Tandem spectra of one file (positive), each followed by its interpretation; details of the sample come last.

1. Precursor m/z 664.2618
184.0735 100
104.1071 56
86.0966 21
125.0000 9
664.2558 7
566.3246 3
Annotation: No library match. No confident formula. By mass alone: 104.1071 C5H14NO+, 86.0966 C5H12N+. Possible markers: 104.1071 (choline). Retention 560 s.

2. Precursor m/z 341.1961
267.1228 100 C14H19O5+ (C4H10O lost)
207.1017 84 C12H15O3+
235.0966 78
165.0912 72 C10H13O2+
225.1122 57 C12H17O4+
211.1328 56 C12H19O3+
155.0704 33 C8H11O3+
179.0340 31 C9H7O4+
323.1861 30 C18H27O5+ (H2O lost)
249.1120 25
179.1067 23 C11H15O2+
291.1596 18 C17H23O4+ (CH6O2 lost)
115.0391 16 C5H7O3+
137.0962 15 C9H13O+
151.0392 15 C8H7O3+
189.0912 14
239.1269 13
221.1159 13
119.0857 13 C9H11+
263.1642 13 C16H23O3+ (C2H6O3 lost)
309.1698 13 C17H25O5+ (CH4O lost)
183.0655 12 C9H11O4+
107.0856 12 C8H11+
285.1328 12 C14H21O6+ (C4H8 lost)
161.0962 11 C11H13O+
109.1013 11 C8H13+
211.0603 11 C10H11O5+
133.1012 9 C10H13+
Annotation: Ion C18H29O6+, likely [M+H]+ of C18H28O6; structure open. Retention 560 s.

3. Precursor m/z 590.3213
104.1070 100 C5H14NO+
531.2484 65 C27H41NaO7P+ (C3H9N lost)
146.9819 40 C2H5NaO4P+
86.0965 25 C5H12N+
590.3165 14 precursor
407.2560 11
110.0965 8 C7H12N+
385.2742 5 C25H37O3+
91.0543 5 C7H7+
93.0699 5 C7H9+
81.0701 4 C6H9+
119.0858 4
79.0544 4
95.0856 3
105.0699 3
313.2743 3
Annotation: Tentatively the lipid LPC 22:6 (C30H50NO7P, [M+Na]+). Retention 599 s.

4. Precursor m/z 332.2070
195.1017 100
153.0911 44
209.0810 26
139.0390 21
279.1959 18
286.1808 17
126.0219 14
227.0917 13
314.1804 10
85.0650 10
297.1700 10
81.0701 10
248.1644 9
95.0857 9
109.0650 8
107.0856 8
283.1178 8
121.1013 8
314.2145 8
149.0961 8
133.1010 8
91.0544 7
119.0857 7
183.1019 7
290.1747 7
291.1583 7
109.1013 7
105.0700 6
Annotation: Composition C16H30NO6+; not identified further. A better scan would help confirm this. Much of the strong signal is not assigned to this ion. Retention 515 s.

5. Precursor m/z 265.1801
265.1802 100 precursor
191.1067 31 C12H15O2+ (C4H10O lost)
233.1538 21 C15H21O2+ (CH4O lost)
233.1175 11
215.1432 10 C15H19O+ (CH6O2 lost)
205.1226 9 C13H17O2+ (C3H8O lost)
145.1013 8 C11H13+
187.1481 8 C14H19+ (C2H6O3 lost)
173.1325 7 C13H17+ (C3H8O3 lost)
95.0492 7 C6H7O+
173.0964 7
95.0855 7 C7H11+
205.1589 7 C14H21O+ (C2H4O2 lost)
119.0856 6 C9H11+
107.0856 6 C8H11+
149.0962 6 C10H13O+
121.1011 6 C9H13+
247.1698 6 C16H23O2+ (H2O lost)
135.0806 6 C9H11O+
109.1013 5 C8H13+
159.1169 5 C12H15+
133.1012 5 C10H13+
131.0857 5 C10H11+
81.0700 5 C6H9+
121.0650 5 C8H9O+
159.0807 5
123.0805 5 C8H11O+
93.0700 4 C7H9+
Annotation: Ion C16H25O3+, likely [M+H]+ of C16H24O3; structure open. Retention 578 s.

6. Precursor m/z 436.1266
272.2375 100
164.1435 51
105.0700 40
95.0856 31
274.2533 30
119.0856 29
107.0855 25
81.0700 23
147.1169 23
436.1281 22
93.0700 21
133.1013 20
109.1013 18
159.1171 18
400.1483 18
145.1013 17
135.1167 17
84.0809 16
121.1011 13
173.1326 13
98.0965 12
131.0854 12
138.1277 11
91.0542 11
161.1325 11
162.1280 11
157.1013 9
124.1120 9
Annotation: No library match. No confident formula. By mass alone: 173.1326 C13H17+, 164.1435 C11H18N+, 162.1280 C11H16N+, 161.1325 C12H17+, 159.1171 C12H15+, 157.1013 C12H13+, 147.1169 C11H15+, 145.1013 C11H13+, 138.1277 C9H16N+, 135.1167 C10H15+, 133.1013 C10H13+, 131.0854 C10H11+, 124.1120 C8H14N+, 121.1011 C9H13+, 119.0856 C9H11+, 109.1013 C8H13+, 107.0855 C8H11+, 105.0700 C8H9+, 98.0965 C6H12N+, 95.0856 C7H11+, 93.0700 C7H9+, 91.0542 C7H7+, 84.0809 C5H10N+, 81.0700 C6H9+. Possible markers: 84.0809 (lysine or pipecolate immonium). Retention 598 s.

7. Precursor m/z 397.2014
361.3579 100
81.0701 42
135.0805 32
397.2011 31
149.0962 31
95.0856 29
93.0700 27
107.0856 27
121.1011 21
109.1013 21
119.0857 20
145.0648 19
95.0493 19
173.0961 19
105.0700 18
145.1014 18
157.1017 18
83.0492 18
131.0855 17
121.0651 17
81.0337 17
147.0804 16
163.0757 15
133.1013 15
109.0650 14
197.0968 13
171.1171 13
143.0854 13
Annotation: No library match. No confident formula. By mass alone: 171.1171 C13H15+, 157.1017 C12H13+, 149.0962 C10H13O+, 145.1014 C11H13+, 143.0854 C11H11+, 135.0805 C9H11O+, 133.1013 C10H13+, 131.0855 C10H11+, 121.1011 C9H13+, 121.0651 C8H9O+, 119.0857 C9H11+, 109.1013 C8H13+, 109.0650 C7H9O+, 107.0856 C8H11+, 105.0700 C8H9+, 95.0856 C7H11+, 95.0493 C6H7O+, 93.0700 C7H9+, 83.0492 C5H7O+, 81.0701 C6H9+, 81.0337 C5H5O+. Retention 524 s.

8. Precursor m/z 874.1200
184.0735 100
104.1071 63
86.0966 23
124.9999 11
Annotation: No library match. No confident formula. By mass alone: 104.1071 C5H14NO+, 86.0966 C5H12N+. Possible markers: 104.1071 (choline). Retention 586 s.

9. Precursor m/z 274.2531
274.2530 100 precursor
95.0856 46 C7H11+
81.0701 45 C6H9+
164.1436 44 C11H18N+
138.1278 29 C9H16N+
109.1013 26 C8H13+
119.0856 25 C9H11+
105.0699 22 C8H9+
107.0856 20 C8H11+
256.2639 17
93.0699 17 C7H9+
147.1170 15 C11H15+
133.1012 14 C10H13+
145.1013 14 C11H13+
159.1170 13 C12H15+
121.1013 12 C9H13+
84.0810 12 C5H10N+
135.1169 12 C10H15+
161.1327 11 C12H17+
184.0735 8
131.0858 8 C10H11+
98.0966 7 C6H12N+
127.1118 7
79.0544 7 C6H7+
123.1169 7 C9H15+
173.1324 7 C13H17+
124.1122 7 C8H14N+
162.1278 6 C11H16N+
Annotation: Ion C19H32N+, likely [M+H]+ of C19H31N; structure open. Retention 580 s.

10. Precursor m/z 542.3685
237.1125 100 C13H17O4+
293.1752 67 C17H25O4+
209.1175 38 C12H17O3+
451.2698 31
411.2370 17 C22H35O7+
469.2812 16 C25H41O8+ (C4H11N lost)
87.0919 16
89.0600 7
181.0495 7 C9H9O4+
195.1224 6 C8H19O5+
95.0858 6 C7H11+
191.1073 5 C12H15O2+
107.0856 5 C8H11+
117.0549 5 C5H9O3+
355.1761 5 C18H27O7+
83.0494 5 C5H7O+
121.1013 4 C9H13+
109.1013 4 C8H13+
97.1013 4 C7H13+
395.2064 4
149.0966 4 C10H13O+
219.1026 4
153.0551 4
137.0962 4
111.0443 4
81.0700 3
93.0698 3
265.1807 3
Annotation: Best ion formula, uncertain: C29H52NO8+. This ion alone may not settle the call. Retention 669 s.

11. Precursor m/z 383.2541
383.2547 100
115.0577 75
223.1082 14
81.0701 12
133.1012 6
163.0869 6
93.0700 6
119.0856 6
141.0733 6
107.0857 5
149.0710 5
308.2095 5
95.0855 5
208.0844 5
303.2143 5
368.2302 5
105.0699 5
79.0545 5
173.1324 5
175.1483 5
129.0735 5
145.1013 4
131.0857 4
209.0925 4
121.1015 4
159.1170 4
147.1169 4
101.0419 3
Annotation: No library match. No confident formula. By mass alone: 173.1324 C13H17+, 159.1170 C12H15+, 147.1169 C11H15+, 145.1013 C11H13+, 133.1012 C10H13+, 131.0857 C10H11+, 121.1015 C9H13+, 119.0856 C9H11+, 107.0857 C8H11+, 105.0699 C8H9+, 95.0855 C7H11+, 93.0700 C7H9+, 81.0701 C6H9+, 79.0545 C6H7+. Retention 543 s.

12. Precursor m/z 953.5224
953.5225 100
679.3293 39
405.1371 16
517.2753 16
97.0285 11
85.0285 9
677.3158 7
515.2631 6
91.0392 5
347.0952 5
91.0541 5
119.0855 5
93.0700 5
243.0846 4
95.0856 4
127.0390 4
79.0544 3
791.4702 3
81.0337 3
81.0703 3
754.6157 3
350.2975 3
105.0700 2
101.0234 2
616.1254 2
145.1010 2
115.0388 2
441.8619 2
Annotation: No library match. No confident formula. By mass alone: 145.1010 C11H13+, 127.0390 C6H7O3+, 119.0855 C9H11+, 115.0388 C5H7O3+, 105.0700 C8H9+, 101.0234 C4H5O3+, 97.0285 C5H5O2+, 95.0856 C7H11+, 93.0700 C7H9+, 91.0541 C7H7+, 91.0392 C3H7O3+, 85.0285 C4H5O2+, 81.0703 C6H9+, 81.0337 C5H5O+, 79.0544 C6H7+. Retention 675 s.

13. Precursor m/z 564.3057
104.1071 100 C5H14NO+
505.2330 57 C25H39NaO7P+ (C3H9N lost)
146.9819 16 C2H5NaO4P+
86.0966 16 C5H12N+
564.3054 11 precursor
95.0856 3
Annotation: Likely the lipid LPC 20:5 (C28H48NO7P, [M+Na]+). Retention 588 s.

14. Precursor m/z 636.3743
237.1123 100 C13H17O4+
209.1174 46 C12H17O3+
293.1749 44 C17H25O4+
311.1855 26 C17H27O5+
255.1227 11 C13H19O5+
181.0496 8 C9H9O4+
184.0734 8
235.0970 8 C13H15O4+
191.1068 6 C12H15O2+
253.1071 5 C13H17O5+
207.1019 5 C12H15O3+
501.3218 5 C30H45O6+
265.1804 4 C16H25O3+
219.1018 4 C13H15O3+
291.1598 4
619.3463 4
209.1533 4
153.0549 4
95.0856 3
121.1011 3
149.0960 3
263.1648 3
275.1646 3
Annotation: Ion C34H54NO10+, likely [M+NH4]+ of C34H50O10; structure open. Retention 648 s.

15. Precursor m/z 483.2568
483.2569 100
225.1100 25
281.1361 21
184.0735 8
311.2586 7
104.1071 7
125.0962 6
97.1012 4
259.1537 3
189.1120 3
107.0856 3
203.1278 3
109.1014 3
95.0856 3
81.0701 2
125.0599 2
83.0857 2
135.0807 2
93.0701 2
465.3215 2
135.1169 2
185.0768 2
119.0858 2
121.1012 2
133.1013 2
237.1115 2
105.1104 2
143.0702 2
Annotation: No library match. No confident formula. By mass alone: 143.0702 C7H11O3+, 135.1169 C10H15+, 135.0807 C9H11O+, 133.1013 C10H13+, 125.0962 C8H13O+, 125.0599 C7H9O2+, 121.1012 C9H13+, 119.0858 C9H11+, 109.1014 C8H13+, 107.0856 C8H11+, 104.1071 C5H14NO+, 97.1012 C7H13+, 95.0856 C7H11+, 93.0701 C7H9+, 83.0857 C6H11+, 81.0701 C6H9+. Possible markers: 104.1071 (choline). Retention 602 s.

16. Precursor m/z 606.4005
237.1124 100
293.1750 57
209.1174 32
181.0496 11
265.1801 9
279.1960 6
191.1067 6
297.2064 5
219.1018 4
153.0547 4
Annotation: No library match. Candidate ion formulas, none certain: C34H56NO8+, score 0.88. If C34H56NO8+: peaks explained: 297.2064 C17H29O4+, 293.1750 C17H25O4+, 279.1960 C17H27O3+, 265.1801 C16H25O3+, 237.1124 C13H17O4+, 219.1018 C13H15O3+, 209.1174 C12H17O3+, 191.1067 C12H15O2+, 181.0496 C9H9O4+. Retention 667 s.

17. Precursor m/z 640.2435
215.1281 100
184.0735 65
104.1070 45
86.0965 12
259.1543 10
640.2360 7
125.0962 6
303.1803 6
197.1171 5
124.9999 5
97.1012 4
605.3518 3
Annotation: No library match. Candidate ion formulas, none certain: C26H42NO17+, score 0.49; C30H44NO10P2+, score 0.48. By mass alone: 125.0962 C8H13O+, 104.1070 C5H14NO+, 86.0965 C5H12N+. Possible markers: 104.1070 (choline). Retention 532 s.

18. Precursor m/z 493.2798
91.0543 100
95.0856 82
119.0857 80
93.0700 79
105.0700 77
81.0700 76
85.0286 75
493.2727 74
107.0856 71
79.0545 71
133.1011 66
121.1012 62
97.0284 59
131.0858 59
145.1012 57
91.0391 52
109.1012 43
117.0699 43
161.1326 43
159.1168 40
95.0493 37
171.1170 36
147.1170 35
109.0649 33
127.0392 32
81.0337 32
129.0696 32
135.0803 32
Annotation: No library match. No confident formula. By mass alone: 171.1170 C13H15+, 161.1326 C12H17+, 159.1168 C12H15+, 147.1170 C11H15+, 145.1012 C11H13+, 135.0803 C9H11O+, 133.1011 C10H13+, 131.0858 C10H11+, 129.0696 C10H9+, 127.0392 C6H7O3+, 121.1012 C9H13+, 119.0857 C9H11+, 117.0699 C9H9+, 109.1012 C8H13+, 109.0649 C7H9O+, 107.0856 C8H11+, 105.0700 C8H9+, 97.0284 C5H5O2+, 95.0856 C7H11+, 95.0493 C6H7O+, 93.0700 C7H9+, 91.0543 C7H7+, 91.0391 C3H7O3+, 85.0286 C4H5O2+, 81.0700 C6H9+, 81.0337 C5H5O+, 79.0545 C6H7+. Possible markers: 91.0543 (benzyl or tropylium). Retention 586 s.

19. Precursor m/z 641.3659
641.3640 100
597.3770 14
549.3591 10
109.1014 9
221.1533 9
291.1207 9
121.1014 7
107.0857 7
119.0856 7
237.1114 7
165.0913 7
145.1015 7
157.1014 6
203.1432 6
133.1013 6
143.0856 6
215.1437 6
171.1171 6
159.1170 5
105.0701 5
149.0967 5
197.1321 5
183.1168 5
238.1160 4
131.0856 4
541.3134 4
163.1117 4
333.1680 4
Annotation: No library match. Candidate ion formulas, none certain: C35H54NaO9+, score 0.23. Mass differences fit CO2 to 597.3770. By mass alone: 171.1171 C13H15+, 165.0913 C10H13O2+, 163.1117 C11H15O+, 159.1170 C12H15+, 157.1014 C12H13+, 145.1015 C11H13+, 143.0856 C11H11+, 133.1013 C10H13+, 131.0856 C10H11+, 121.1014 C9H13+, 119.0856 C9H11+, 109.1014 C8H13+, 107.0857 C8H11+, 105.0701 C8H9+. Retention 659 s.

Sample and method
Source given for the study: environmental samples
MS platform: Q Exactive
This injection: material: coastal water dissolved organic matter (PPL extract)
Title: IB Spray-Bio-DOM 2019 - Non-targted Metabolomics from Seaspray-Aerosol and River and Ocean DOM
Tags: Sea Spray, Aerosol, DOM, Xenobiotics, Non-Targetd Metabolomics
